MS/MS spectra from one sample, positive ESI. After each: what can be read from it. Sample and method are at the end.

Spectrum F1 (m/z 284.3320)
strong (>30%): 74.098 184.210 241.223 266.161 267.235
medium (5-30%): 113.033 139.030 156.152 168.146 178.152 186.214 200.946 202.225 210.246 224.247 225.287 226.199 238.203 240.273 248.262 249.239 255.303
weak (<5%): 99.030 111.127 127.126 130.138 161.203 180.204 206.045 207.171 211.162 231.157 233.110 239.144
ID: Best ion formula, uncertain: C19H42N+. Much of the strong signal is not assigned to this ion. Elutes at 518 s.

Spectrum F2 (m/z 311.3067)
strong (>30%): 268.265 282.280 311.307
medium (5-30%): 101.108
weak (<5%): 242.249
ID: C19H39N2O+; most likely C19H38N2O as [M+H]+. No structure assigned. Estimated probability 0.85. Elutes at 521 s.

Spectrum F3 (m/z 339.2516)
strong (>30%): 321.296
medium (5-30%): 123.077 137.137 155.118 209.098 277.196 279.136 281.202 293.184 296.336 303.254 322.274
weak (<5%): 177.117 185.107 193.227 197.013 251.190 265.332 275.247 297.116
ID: Ion formula C18H36NaO4+; adduct and structure open. Another ion of the same compound would help confirm this. Much of the strong signal is not assigned to this ion. Elutes at 522 s.

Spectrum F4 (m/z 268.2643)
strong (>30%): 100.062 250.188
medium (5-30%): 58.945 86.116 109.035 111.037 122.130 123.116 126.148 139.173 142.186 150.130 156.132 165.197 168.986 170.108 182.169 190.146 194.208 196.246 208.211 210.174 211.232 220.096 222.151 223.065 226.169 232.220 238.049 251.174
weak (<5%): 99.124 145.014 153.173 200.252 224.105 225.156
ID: Best ion formula, uncertain: C17H34NO+. Much of the strong signal is not assigned to this ion. Elutes at 522 s.

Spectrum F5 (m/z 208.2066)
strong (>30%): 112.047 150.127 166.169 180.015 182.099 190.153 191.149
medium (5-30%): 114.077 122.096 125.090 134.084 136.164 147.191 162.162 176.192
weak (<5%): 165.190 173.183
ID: Best ion formula, uncertain: C14H26N+. A better scan would help confirm this. Much of the strong signal is not assigned to this ion. Elutes at 524 s.

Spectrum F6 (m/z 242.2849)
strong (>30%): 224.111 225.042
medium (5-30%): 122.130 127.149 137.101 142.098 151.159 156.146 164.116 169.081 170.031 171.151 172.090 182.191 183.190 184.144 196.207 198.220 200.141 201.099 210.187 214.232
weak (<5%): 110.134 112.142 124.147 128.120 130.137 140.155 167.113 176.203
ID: Best ion formula, uncertain: C16H36N+. Much of the strong signal is not assigned to this ion. Elutes at 529 s.

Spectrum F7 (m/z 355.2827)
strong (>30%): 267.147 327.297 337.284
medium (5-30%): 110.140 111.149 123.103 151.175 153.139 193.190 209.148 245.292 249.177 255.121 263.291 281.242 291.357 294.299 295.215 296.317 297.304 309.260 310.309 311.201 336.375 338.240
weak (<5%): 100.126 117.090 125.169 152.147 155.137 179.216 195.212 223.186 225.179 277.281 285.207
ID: Ion formula C19H40NaO4+; adduct and structure open. Another ion of the same compound would help confirm this. Much of the strong signal is not assigned to this ion. Elutes at 530 s.

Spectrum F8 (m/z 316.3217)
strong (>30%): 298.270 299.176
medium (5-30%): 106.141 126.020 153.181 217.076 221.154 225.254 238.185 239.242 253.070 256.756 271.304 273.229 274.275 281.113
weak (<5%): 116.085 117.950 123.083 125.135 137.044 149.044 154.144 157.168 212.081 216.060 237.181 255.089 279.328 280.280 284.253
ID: Best ion formula, uncertain: C19H42NO2+. Much of the strong signal is not assigned to this ion. Elutes at 530 s.

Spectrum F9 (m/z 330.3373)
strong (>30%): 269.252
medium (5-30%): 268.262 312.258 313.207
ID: Best ion formula, uncertain: C20H44NO2+. Much of the strong signal is not assigned to this ion. Elutes at 532 s.

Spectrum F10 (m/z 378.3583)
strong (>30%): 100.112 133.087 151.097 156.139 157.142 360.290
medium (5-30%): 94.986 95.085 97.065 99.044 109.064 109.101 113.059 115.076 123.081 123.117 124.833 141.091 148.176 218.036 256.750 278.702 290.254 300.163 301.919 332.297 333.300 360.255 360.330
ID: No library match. No formula scored well. Losses from the precursor: C2H7N to 333.300. Small ions: 156.139 C9H18NO+, 133.087 C6H13O3+, 123.117 C9H15+, 115.076 C6H11O2+, 109.101 C8H13+, 100.112 C6H14N+, 95.085 C7H11+. Commonly read as 133.087 (polyethylene glycol unit), though other structures fit. Elutes at 532 s.

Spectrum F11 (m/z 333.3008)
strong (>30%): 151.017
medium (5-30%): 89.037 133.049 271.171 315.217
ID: Ion formula C19H41O4+; adduct and structure open. A better scan would help confirm this. Elutes at 536 s.

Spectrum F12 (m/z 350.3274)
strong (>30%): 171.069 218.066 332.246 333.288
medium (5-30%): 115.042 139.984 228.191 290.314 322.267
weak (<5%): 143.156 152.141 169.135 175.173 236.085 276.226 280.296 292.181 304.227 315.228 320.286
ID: Ion formula C19H44NO4+; adduct and structure open. Another ion of the same compound would help confirm this. Elutes at 537 s.

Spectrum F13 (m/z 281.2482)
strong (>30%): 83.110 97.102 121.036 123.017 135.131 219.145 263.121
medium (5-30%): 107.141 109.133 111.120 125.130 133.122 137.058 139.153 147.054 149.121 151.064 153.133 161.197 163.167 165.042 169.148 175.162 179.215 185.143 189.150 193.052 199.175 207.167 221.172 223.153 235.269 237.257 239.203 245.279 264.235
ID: Best ion formula, uncertain: C18H33O2+. Much of the strong signal is not assigned to this ion. Elutes at 537 s.

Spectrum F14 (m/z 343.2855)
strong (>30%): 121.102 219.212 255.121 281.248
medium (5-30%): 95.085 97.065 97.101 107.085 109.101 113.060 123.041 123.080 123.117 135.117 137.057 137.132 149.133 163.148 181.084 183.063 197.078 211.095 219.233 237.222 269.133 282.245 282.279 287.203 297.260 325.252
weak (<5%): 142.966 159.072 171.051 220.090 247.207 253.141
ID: Tentatively 2-(2-hydroxyethoxy)ethyl (Z)-hexadec-9-enoate, CCCCCCC=CCCCCCCCC(=O)OCCOCCO or a related isomer (C20H38O4, [M+H]+). Estimated probability 0.57. Elutes at 539 s.
Chance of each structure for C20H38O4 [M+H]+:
  2-(2-hydroxyethoxy)ethyl (Z)-hexadec-9-enoate, CCCCCCC=CCCCCCCCC(=O)OCCOCCO, p=0.57
  other, p=0.43

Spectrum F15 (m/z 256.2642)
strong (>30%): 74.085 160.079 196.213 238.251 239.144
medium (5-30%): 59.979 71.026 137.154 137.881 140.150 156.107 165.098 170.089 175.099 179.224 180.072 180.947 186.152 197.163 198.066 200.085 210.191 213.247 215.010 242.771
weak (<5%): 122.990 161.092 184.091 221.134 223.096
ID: Best ion formula, uncertain: C16H34NO+. Much of the strong signal is not assigned to this ion. Elutes at 540 s.

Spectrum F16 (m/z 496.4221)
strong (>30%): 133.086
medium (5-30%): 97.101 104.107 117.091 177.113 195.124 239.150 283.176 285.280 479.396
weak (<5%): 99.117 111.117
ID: Tentatively 3,6,9,12,15,18-Hexaoxadotriacontan-1-ol, CCCCCCCCCCCCCCOCCOCCOCCOCCOCCOCCO or a related isomer (C26H54O7, [M+NH4]+). Estimated probability 0.50. Elutes at 542 s.
Chance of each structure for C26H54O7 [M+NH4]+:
  3,6,9,12,15,18-Hexaoxadotriacontan-1-ol, CCCCCCCCCCCCCCOCCOCCOCCOCCOCCOCCO, p=0.41
  CCCCCCCCCCCCC(C)OCCOCCOCCOCCOCCOCCO (in silico), p=0.07
  other, p=0.52

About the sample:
Organism: Homo sapiens
Acquired on: LTQ Orbitrap Velos
Preparation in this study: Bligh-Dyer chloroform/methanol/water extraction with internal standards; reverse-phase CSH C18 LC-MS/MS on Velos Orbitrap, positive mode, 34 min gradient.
Treatment: SARS-CoV-2 infection (USA-WA1/2020)
Time: 24 h
Material: cells
Strain: HEK293T-ACE2
Project: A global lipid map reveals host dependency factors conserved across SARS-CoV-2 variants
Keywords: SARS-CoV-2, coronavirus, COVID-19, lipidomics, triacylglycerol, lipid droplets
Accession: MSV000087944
